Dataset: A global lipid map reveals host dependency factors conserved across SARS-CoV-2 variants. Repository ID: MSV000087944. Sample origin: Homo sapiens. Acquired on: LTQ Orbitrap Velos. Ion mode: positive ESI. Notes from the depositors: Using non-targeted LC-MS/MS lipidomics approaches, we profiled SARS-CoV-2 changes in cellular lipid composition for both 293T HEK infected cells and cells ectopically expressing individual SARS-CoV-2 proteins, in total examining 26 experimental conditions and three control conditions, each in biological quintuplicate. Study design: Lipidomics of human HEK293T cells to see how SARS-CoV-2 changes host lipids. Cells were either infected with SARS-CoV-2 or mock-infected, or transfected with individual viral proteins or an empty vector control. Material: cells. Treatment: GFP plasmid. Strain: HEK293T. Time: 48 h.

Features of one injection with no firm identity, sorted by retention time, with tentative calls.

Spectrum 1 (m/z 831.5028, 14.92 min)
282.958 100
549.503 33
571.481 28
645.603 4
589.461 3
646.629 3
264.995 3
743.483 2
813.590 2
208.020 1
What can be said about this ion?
Tentative composition C41H77NaO13P+. This scan alone may not settle the call.

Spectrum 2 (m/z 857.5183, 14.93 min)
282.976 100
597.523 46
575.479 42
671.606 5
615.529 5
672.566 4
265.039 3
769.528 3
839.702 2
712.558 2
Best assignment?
Tentative composition C43H79NaO13P+. This scan alone may not settle the call.

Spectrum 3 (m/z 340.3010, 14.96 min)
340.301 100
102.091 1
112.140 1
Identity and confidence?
Composition C24H38N+; not identified further. This scan alone may not settle the call.

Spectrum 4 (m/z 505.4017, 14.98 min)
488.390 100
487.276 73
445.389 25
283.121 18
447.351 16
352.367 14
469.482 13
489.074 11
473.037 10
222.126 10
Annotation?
Tentative composition C30H53N2O4+. This scan alone may not settle the call. Some main peaks are unassigned, so the spectrum may be mixed.

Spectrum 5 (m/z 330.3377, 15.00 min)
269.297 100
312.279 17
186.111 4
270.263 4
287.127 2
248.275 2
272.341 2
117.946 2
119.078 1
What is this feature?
Composition C20H44NO2+; not identified further. Some main peaks are unassigned, so the spectrum may be mixed.

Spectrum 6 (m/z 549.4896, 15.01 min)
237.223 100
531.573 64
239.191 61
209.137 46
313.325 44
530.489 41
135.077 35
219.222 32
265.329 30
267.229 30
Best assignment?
Tentative composition C35H65O4+. Some main peaks are unassigned, so the spectrum may be mixed.

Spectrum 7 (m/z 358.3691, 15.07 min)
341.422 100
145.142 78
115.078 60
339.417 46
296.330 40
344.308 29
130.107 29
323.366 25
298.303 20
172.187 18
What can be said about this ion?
Tentative composition C22H48NO2+. Some main peaks are unassigned, so the spectrum may be mixed.

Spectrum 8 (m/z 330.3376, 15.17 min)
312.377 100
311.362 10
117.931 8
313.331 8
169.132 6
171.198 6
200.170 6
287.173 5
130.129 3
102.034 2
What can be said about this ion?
Composition C20H44NO2+; not identified further. Some main peaks are unassigned, so the spectrum may be mixed.
